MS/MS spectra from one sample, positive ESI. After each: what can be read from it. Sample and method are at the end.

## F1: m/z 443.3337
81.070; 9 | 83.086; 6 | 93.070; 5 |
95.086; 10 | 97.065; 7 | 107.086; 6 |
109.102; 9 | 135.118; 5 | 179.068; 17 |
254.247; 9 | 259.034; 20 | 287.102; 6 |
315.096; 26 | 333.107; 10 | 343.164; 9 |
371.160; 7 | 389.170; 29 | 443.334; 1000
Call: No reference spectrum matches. No confident formula. Low-mass fragments fit 109.102 C8H13+, 107.086 C8H11+, 97.065 C6H9O+, 95.086 C7H11+, 93.070 C7H9+, 83.086 C6H11+, 81.070 C6H9+. Observed at 5.6 min.

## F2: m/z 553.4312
81.070; 20 | 83.086; 32 | 85.102; 243 = C6H13+ |
86.105; 14 | 87.045; 74 = C4H7O2+ | 89.060; 1000 = C4H9O2+ |
90.063; 41 | 95.086; 23 | 97.102; 36 |
99.117; 40 | 107.071; 19 | 111.117; 30 |
113.133; 28 | 117.091; 78 = C6H13O2+ | 125.133; 14 |
127.148; 20 | 131.070; 18 | 133.086; 617 |
134.089; 43 | 177.112; 163 = C8H17O4+ | 178.115; 19 |
183.210; 26 | 221.137; 23 | 271.263; 16 |
327.201; 25 | 371.228; 24 | 447.346; 26 |
509.405; 25
Call: Ion formula probably C29H61O9+. Likely class: Organooxygen compounds. Observed at 5.6 min.

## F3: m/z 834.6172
81.071; 21 | 83.086; 28 | 85.102; 103 = C6H13+ |
87.045; 160 = C4H7O2+ | 89.060; 1000 = C4H9O2+ | 90.064; 47 |
95.086; 19 | 97.102; 28 | 101.060; 19 |
107.071; 22 | 107.086; 19 | 117.091; 98 = C6H13O2+ |
125.096; 19 | 131.070; 54 = C6H11O3+ | 133.086; 630 |
134.089; 42 | 175.097; 37 | 177.112; 203 = C8H17O4+ |
183.211; 22 | 184.074; 25 | 201.112; 20 |
221.138; 38 | 271.263; 22 | 283.175; 20 |
315.289; 18 | 447.347; 33 | 635.385; 28 |
834.625; 26 = C41H88NO15+ precursor
Call: Tentatively CCCCCCCCCCCCCOCCOCCOCCOCCOCCOCCOCCOCCOCCOCCOCCOCCOCCOCCO or a related isomer (C41H84O15, [M+NH4]+). Likely class: Organooxygen compounds. Observed at 5.6 min.
Ranked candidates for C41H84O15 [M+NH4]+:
  CCCCCCCCCCCCCOCCOCCOCCOCCOCCOCCOCCOCCOCCOCCOCCOCCOCCOCCO 0.37
  CC(C)CCCCCCCCCCOCCOCCOCCOCCOCCOCCOCCOCCOCCOCCOCCOCCOCCOCCO 0.05
  something else 0.58

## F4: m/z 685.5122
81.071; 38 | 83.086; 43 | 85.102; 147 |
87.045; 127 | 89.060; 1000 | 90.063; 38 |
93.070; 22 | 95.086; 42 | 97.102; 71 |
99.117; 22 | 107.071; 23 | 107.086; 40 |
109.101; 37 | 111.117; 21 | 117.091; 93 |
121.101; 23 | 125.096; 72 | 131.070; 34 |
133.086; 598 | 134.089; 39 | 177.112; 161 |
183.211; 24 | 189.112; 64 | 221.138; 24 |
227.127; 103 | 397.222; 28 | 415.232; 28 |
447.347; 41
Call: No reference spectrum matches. No confident formula. Low-mass fragments fit 117.091 C6H13O2+, 97.102 C7H13+, 89.060 C4H9O2+, 87.045 C4H7O2+, 85.102 C6H13+. Observed at 5.6 min.

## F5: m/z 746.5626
83.086; 21 | 85.102; 116 = C6H13+ | 87.045; 120 = C4H7O2+ |
89.060; 1000 = C4H9O2+ | 90.063; 44 | 97.102; 26 |
99.117; 16 | 107.071; 14 | 111.117; 18 |
113.133; 16 | 117.091; 70 = C6H13O2+ | 131.070; 44 = C6H11O3+ |
133.086; 658 | 134.089; 45 | 161.117; 14 |
175.096; 26 | 177.112; 205 = C8H17O4+ | 178.115; 21 |
183.210; 24 | 221.138; 43 = C10H21O5+ | 271.263; 25 |
283.175; 18 | 315.289; 19 | 447.348; 19 |
547.331; 44 = C24H51O13+ (C13H29N lost) | 548.335; 15 | 729.536; 16 |
746.565; 31 = C37H80NO13+ precursor
Call: Ion formula probably C37H80NO13+. Likely class: Organooxygen compounds. Observed at 5.6 min.
Ranked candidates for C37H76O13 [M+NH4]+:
  CCCCCCCCCCCCCOCCOCCOCCOCCOCCOCCOCCOCCOCCOCCOCCOCCO 0.16
  CCCCCCCCCCCC(C)OCCOCCOCCOCCOCCOCCOCCOCCOCCOCCOCCOCCO (in silico) 0.06
  something else 0.78

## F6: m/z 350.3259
81.071; 32 | 83.086; 30 | 85.102; 335 = C6H13+ |
86.105; 18 | 87.045; 17 | 88.113; 16 |
89.060; 859 | 90.063; 46 | 93.070; 18 |
95.086; 46 = C7H11+ | 97.102; 27 | 99.117; 38 |
107.071; 56 = C4H11O3+ | 107.086; 18 | 109.101; 32 |
111.117; 15 | 113.133; 26 | 119.085; 14 |
121.101; 20 | 123.117; 14 | 127.148; 18 |
133.086; 239 | 134.089; 18 | 135.117; 14 |
151.096; 1000 = C6H15O4+ (C13H29N lost) | 152.100; 88 | 333.301; 187 = C19H41O4+ (NH3 lost) |
334.305; 50
Call: Tentatively 2-[2-(2-tridecoxyethoxy)ethoxy]ethanol, CCCCCCCCCCCCCOCCOCCOCCO or a related isomer (C19H40O4, [M+NH4]+). Likely class: Organooxygen compounds. Observed at 5.6 min.
Ranked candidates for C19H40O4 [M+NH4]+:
  2-[2-(2-tridecoxyethoxy)ethoxy]ethanol, CCCCCCCCCCCCCOCCOCCOCCO 0.56
  2-[2-[2-(11-methyldodecoxy)ethoxy]ethoxy]ethanol, CC(C)CCCCCCCCCCOCCOCCOCCO 0.07
  something else 0.37

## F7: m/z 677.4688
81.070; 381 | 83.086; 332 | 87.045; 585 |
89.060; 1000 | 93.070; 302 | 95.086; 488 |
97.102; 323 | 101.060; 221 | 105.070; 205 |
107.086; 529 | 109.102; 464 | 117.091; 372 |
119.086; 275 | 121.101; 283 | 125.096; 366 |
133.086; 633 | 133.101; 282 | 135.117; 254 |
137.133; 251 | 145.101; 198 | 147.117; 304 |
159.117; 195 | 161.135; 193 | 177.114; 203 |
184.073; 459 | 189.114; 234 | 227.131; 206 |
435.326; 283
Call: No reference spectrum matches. No confident formula. Low-mass fragments fit 159.117 C12H15+, 147.117 C11H15+, 145.101 C11H13+, 137.133 C10H17+, 135.117 C10H15+, 121.101 C9H13+, 119.086 C9H11+, 117.091 C6H13O2+, 109.102 C8H13+, 107.086 C8H11+, 105.070 C8H9+, 101.060 C5H9O2+, 97.102 C7H13+, 95.086 C7H11+, 93.070 C7H9+, 89.060 C4H9O2+, 87.045 C4H7O2+, 83.086 C6H11+, 81.070 C6H9+. Observed at 5.6 min.

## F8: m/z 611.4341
81.070; 623 = C6H9+ | 83.086; 440 = C6H11+ | 87.045; 414 = C4H7O2+ |
89.060; 1000 = C4H9O2+ | 93.070; 349 = C7H9+ | 95.086; 945 = C7H11+ |
101.060; 292 = C5H9O2+ | 107.086; 595 = C8H11+ | 109.101; 757 = C8H13+ |
117.091; 336 = C6H13O2+ | 119.087; 327 | 121.103; 401 |
123.117; 306 = C9H15+ | 133.086; 637 | 133.103; 358 |
135.082; 269 | 135.117; 300 = C10H15+ | 137.132; 613 = C10H17+ |
147.117; 288 = C11H15+ | 155.143; 384 = C10H19O+ | 215.144; 325 = C15H19O+ |
229.159; 512 = C16H21O+ | 241.159; 267 = C17H21O+ | 255.232; 506 = C16H31O2+ |
435.325; 390 | 437.340; 315 | 593.421; 324 |
611.433; 492 = C31H63O11+ precursor
Call: Ion formula probably C31H63O11+. Another ion of the same compound would help confirm this. Observed at 5.6 min.

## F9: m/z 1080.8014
75.045; 13 | 79.055; 19 | 81.070; 48 = C6H9+ |
83.087; 24 | 87.045; 95 = C4H7O2+ | 89.060; 30 |
95.087; 12 | 97.065; 65 = C6H9O+ | 99.081; 128 = C6H11O+ |
101.061; 17 | 101.096; 72 = C6H13O+ | 109.102; 13 |
115.076; 295 = C6H11O2+ | 116.080; 15 | 117.091; 1000 = C6H13O2+ |
118.096; 55 | 133.086; 19 | 157.122; 68 = C9H17O2+ |
159.138; 31 | 175.112; 14 | 175.133; 413 = C9H19O3+ |
176.136; 39 | 215.167; 13 | 233.174; 128 = C12H25O4+ |
234.178; 21 | 291.216; 33 | 447.346; 78 = C28H47O4+ |
448.350; 20
Call: [M+NH4]+ of C54H110O19; best candidate, uncertain: CC(O)COC(C)COC(C)COC(C)COC(C)COC(C)COC(C)COC(C)COC(C)COC(C)COC(C)COC(C)COC(C)COC(C)COC(C)COC(C)COC(C)COC(C)CO. Likely class: Organooxygen compounds. Observed at 5.6 min.
Ranked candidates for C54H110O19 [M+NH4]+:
  CC(O)COC(C)COC(C)COC(C)COC(C)COC(C)COC(C)COC(C)COC(C)COC(C)COC(C)COC(C)COC(C)COC(C)COC(C)COC(C)COC(C)COC(C)CO 0.63
  something else 0.37

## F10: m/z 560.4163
81.070; 306 = C6H9+ | 83.086; 270 = C6H11+ | 87.045; 120 = C4H7O2+ |
89.060; 341 | 93.070; 164 = C7H9+ | 95.086; 327 = C7H11+ |
97.102; 354 = C7H13+ | 101.060; 111 = C5H9O2+ | 107.086; 225 = C8H11+ |
109.101; 295 = C8H13+ | 117.091; 166 = C6H13O2+ | 119.086; 123 = C9H11+ |
121.103; 158 | 123.118; 120 | 125.096; 538 |
133.086; 183 | 133.101; 108 | 135.080; 115 |
171.101; 122 = C9H15O3+ | 189.112; 432 = C9H17O4+ | 227.127; 1000 = C12H19O4+ |
228.135; 155 | 245.138; 614 = C12H21O5+ | 246.142; 128 |
313.274; 112 = C19H37O3+ | 337.273; 159 = C21H37O3+ | 507.367; 223 = C30H51O6+ (2 H2O + NH3 lost) |
525.379; 245 = C30H53O7+ (H2O + NH3 lost)
Call: Ion formula probably C30H58NO8+. Observed at 5.6 min.

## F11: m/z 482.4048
83.086; 16 | 85.102; 139 = C6H13+ | 87.045; 24 |
89.060; 1000 | 90.063; 40 | 97.102; 21 |
99.117; 23 | 107.071; 14 | 111.117; 15 |
113.133; 20 | 117.091; 22 | 127.148; 12 |
133.086; 631 | 134.089; 47 | 151.096; 17 |
177.112; 183 | 178.115; 17 | 183.211; 23 |
195.123; 38 | 221.138; 19 | 239.149; 35 |
271.263; 34 | 283.175; 332 = C12H27O7+ (C13H29N lost) | 284.178; 57 |
315.290; 16 | 421.353; 11 | 465.378; 129 = C25H53O7+ (NH3 lost) |
466.381; 50
Call: Ion C25H56NO7+, likely [M+NH4]+ of C25H52O7; structure open. Likely class: Organooxygen compounds. Observed at 5.6 min.
Ranked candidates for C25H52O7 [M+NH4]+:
  CCCCCCCCCCCCCOCCOCCOCCOCCOCCOCCO 0.27
  CCCCCCCCCCCC(C)OCCOCCOCCOCCOCCOCCO (in silico) 0.08
  something else 0.65

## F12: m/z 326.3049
79.055; 53 = C6H7+ | 81.070; 259 = C6H9+ | 83.086; 293 = C6H11+ |
85.102; 45 = C6H13+ | 89.060; 86 | 90.055; 75 = C3H8NO2+ |
93.070; 102 = C7H9+ | 95.086; 331 = C7H11+ | 96.090; 40 |
97.065; 39 = C6H9O+ | 97.102; 246 = C7H13+ | 107.086; 112 = C8H11+ |
109.101; 213 = C8H13+ | 111.081; 35 = C7H11O+ | 111.117; 103 = C8H15+ |
121.101; 180 = C9H13+ | 123.117; 95 = C9H15+ | 133.086; 63 |
135.117; 144 = C10H15+ (C10H25NO2 lost) | 137.133; 43 = C10H17+ (C10H23NO2 lost) | 149.132; 75 = C11H17+ (C9H23NO2 lost) |
186.222; 43 = C12H28N+ (C8H12O2 lost) | 247.242; 45 = C18H31+ (C2H9NO2 lost) | 265.252; 41 = C18H33O+ (C2H7NO lost) |
308.295; 181 = C20H38NO+ (H2O lost) | 309.284; 346 | 310.287; 109 |
326.305; 1000 = C20H40NO2+ precursor
Call: Composition C20H40NO2+; not identified further. Observed at 5.7 min.

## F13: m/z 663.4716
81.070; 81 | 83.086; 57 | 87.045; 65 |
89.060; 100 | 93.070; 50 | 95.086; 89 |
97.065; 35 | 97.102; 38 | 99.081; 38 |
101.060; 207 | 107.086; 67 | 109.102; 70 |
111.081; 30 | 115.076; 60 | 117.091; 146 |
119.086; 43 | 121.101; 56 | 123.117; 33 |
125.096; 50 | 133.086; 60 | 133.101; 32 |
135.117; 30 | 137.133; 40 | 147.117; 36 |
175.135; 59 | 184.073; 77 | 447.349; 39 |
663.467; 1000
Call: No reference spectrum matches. No confident formula. Low-mass fragments fit 147.117 C11H15+, 137.133 C10H17+, 135.117 C10H15+, 123.117 C9H15+, 121.101 C9H13+, 119.086 C9H11+, 117.091 C6H13O2+, 115.076 C6H11O2+, 111.081 C7H11O+, 109.102 C8H13+, 107.086 C8H11+, 101.060 C5H9O2+, 99.081 C6H11O+, 97.102 C7H13+, 97.065 C6H9O+, 95.086 C7H11+, 93.070 C7H9+, 89.060 C4H9O2+, 87.045 C4H7O2+, 83.086 C6H11+, 81.070 C6H9+. Observed at 5.7 min.

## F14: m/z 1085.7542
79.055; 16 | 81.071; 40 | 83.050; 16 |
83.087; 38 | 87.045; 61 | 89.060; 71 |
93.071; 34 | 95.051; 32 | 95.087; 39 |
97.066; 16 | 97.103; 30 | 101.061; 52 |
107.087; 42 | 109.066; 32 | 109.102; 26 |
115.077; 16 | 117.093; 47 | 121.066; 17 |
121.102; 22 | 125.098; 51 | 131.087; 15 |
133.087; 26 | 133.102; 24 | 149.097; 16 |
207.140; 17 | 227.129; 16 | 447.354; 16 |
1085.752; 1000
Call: Ion formula probably C54H110NaO19+. Another ion of the same compound would help confirm this. Observed at 5.7 min.

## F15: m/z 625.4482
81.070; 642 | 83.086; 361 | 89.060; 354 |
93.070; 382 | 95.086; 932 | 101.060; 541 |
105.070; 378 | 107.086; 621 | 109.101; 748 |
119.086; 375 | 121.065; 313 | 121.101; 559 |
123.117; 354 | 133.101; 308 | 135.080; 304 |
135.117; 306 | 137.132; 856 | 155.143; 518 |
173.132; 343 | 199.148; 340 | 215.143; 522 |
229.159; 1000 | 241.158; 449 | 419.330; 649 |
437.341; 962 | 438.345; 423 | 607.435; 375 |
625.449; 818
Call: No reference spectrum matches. Tentative formulas, best first: C39H61O6+, score 0.63. The first would be C39H60O6 as [M+H]+. Assuming C39H61O6+: peaks explained: 607.435 C39H59O5+, 437.341 C30H45O2+, 419.330 C30H43O+, 241.158 C17H21O+, 229.159 C16H21O+, 215.143 C15H19O+, 199.148 C15H19+, 173.132 C13H17+, 155.143 C10H19O+, 137.132 C10H17+, 135.117 C10H15+, 123.117 C9H15+, 121.101 C9H13+, 121.065 C8H9O+, 119.086 C9H11+, 109.101 C8H13+, 107.086 C8H11+, 105.070 C8H9+, 101.060 C5H9O2+, 95.086 C7H11+, 93.070 C7H9+, 83.086 C6H11+, 81.070 C6H9+. Observed at 5.7 min.

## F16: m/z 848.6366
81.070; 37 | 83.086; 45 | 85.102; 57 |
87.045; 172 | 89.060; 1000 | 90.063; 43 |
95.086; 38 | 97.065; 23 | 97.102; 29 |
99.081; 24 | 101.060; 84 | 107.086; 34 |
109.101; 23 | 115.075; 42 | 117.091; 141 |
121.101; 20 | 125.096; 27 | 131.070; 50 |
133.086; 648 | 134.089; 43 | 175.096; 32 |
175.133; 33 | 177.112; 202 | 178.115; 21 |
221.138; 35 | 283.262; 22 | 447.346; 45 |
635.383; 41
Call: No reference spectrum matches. No confident formula. Low-mass fragments fit 131.070 C6H11O3+, 117.091 C6H13O2+, 101.060 C5H9O2+, 89.060 C4H9O2+, 87.045 C4H7O2+, 85.102 C6H13+. Observed at 5.7 min.

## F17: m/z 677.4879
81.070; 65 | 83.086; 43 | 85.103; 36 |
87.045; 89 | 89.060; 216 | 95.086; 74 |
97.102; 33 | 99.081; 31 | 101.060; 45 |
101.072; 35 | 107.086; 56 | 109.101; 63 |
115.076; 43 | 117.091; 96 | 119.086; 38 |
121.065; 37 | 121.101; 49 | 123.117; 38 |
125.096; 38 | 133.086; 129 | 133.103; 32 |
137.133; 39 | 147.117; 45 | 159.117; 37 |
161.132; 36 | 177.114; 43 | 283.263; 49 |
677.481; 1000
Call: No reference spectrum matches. No confident formula. Low-mass fragments fit 161.132 C12H17+, 159.117 C12H15+, 147.117 C11H15+, 137.133 C10H17+, 123.117 C9H15+, 121.101 C9H13+, 119.086 C9H11+, 117.091 C6H13O2+, 115.076 C6H11O2+, 109.101 C8H13+, 107.086 C8H11+, 101.060 C5H9O2+, 99.081 C6H11O+, 97.102 C7H13+, 95.086 C7H11+, 89.060 C4H9O2+, 87.045 C4H7O2+, 83.086 C6H11+, 81.070 C6H9+. Observed at 5.7 min.

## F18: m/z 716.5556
81.070; 24 | 83.086; 32 | 85.102; 70 = C6H13+ |
87.045; 115 = C4H7O2+ | 89.060; 1000 = C4H9O2+ | 90.063; 49 |
95.086; 23 | 97.102; 37 | 101.060; 20 |
107.071; 23 | 109.101; 23 | 117.091; 74 = C6H13O2+ |
125.096; 32 | 131.070; 39 | 133.086; 668 |
134.089; 43 | 175.097; 27 | 177.112; 216 = C8H17O4+ |
178.115; 20 | 189.112; 23 | 221.138; 38 |
227.127; 31 | 283.175; 21 | 283.263; 34 |
447.346; 26 | 503.305; 91 = C22H47O12+ | 504.310; 26 |
716.562; 21
Call: Ion C36H78NO12+, likely [M+NH4]+ of C36H74O12; structure open. Likely class: Organooxygen compounds. Observed at 5.7 min.
Ranked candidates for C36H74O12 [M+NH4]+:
  CCCCCCCCCCCCCCOCCOCCOCCOCCOCCOCCOCCOCCOCCOCCOCCO 0.46
  something else 0.54

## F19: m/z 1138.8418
75.045; 14 | 79.055; 14 | 81.070; 45 = C6H9+ |
83.087; 16 | 87.045; 119 = C4H7O2+ | 89.061; 13 |
97.066; 68 | 99.081; 149 = C6H11O+ | 101.060; 20 |
101.096; 87 = C6H13O+ | 115.076; 331 = C6H11O2+ | 116.080; 22 |
117.091; 1000 = C6H13O2+ | 118.096; 54 | 133.086; 20 |
135.104; 12 | 157.122; 86 = C9H17O2+ | 159.138; 44 = C9H19O2+ |
173.120; 12 | 175.133; 418 = C9H19O3+ | 176.137; 36 |
215.167; 18 | 233.175; 157 = C12H25O4+ | 234.182; 17 |
291.217; 28 | 447.347; 82 = C28H47O4+ | 448.352; 28
Call: [M+NH4]+ of C57H116O20; best candidate, uncertain: CC(O)COC(C)COC(C)COC(C)COC(C)COC(C)COC(C)COC(C)COC(C)COC(C)COC(C)COC(C)COC(C)COC(C)COC(C)COC(C)COC(C)COC(C)COC(C)CO. Observed at 5.7 min.
Ranked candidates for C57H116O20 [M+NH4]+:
  CC(O)COC(C)COC(C)COC(C)COC(C)COC(C)COC(C)COC(C)COC(C)COC(C)COC(C)COC(C)COC(C)COC(C)COC(C)COC(C)COC(C)COC(C)COC(C)CO 0.62
  something else 0.38

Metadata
Listed for the study as a whole: Homo sapiens, environmental samples
Mass spectrometer: Orbitrap (Q-Exactive)
Study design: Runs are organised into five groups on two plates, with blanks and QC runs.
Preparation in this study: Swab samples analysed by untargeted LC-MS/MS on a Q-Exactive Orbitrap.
Material: swab
